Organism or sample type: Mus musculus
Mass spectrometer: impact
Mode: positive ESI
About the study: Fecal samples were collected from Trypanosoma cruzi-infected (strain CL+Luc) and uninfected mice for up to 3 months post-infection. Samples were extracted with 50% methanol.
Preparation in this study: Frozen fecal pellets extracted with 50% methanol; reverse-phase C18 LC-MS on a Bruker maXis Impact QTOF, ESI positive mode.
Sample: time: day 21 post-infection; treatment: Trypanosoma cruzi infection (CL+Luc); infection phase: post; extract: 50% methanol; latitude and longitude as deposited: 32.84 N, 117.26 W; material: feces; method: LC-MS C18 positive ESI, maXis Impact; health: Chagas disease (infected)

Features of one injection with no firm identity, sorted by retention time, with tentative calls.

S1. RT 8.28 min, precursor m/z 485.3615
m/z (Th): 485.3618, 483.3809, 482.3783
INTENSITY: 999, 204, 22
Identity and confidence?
The ion is C29H50NaO4+. Another ion of the same compound would help confirm this.

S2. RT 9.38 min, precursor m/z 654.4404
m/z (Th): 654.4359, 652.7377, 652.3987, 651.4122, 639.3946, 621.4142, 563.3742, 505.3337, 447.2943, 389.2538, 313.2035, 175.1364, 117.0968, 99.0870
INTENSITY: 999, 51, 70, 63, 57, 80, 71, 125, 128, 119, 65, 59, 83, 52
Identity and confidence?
Mass differences fit C3H9NO2 to 563.3742. Formula: undetermined. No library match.

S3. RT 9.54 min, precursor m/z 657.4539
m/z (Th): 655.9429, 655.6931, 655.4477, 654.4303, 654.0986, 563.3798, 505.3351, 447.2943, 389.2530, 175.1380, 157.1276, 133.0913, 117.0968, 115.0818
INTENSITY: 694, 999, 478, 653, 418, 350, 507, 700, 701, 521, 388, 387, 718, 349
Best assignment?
Ion formula probably C34H66NaO10+. The call may need more than this one scan. Some main peaks are unassigned, so the spectrum may be mixed.

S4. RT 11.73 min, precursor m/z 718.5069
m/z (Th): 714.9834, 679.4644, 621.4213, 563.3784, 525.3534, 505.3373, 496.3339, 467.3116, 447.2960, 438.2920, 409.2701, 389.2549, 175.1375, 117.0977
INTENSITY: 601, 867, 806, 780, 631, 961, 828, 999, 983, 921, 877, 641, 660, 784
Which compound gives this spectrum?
Ranked ion formulas (unconfirmed): C38H73NO9P+, score 0.10. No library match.

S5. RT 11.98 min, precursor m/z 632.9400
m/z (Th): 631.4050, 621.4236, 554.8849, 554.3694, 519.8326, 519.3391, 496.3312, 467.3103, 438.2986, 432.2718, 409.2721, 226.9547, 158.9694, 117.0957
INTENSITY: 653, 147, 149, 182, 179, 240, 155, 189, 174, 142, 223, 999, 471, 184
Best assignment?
Reads as inorganic or metal-containing ion. This scan alone may not settle the call.
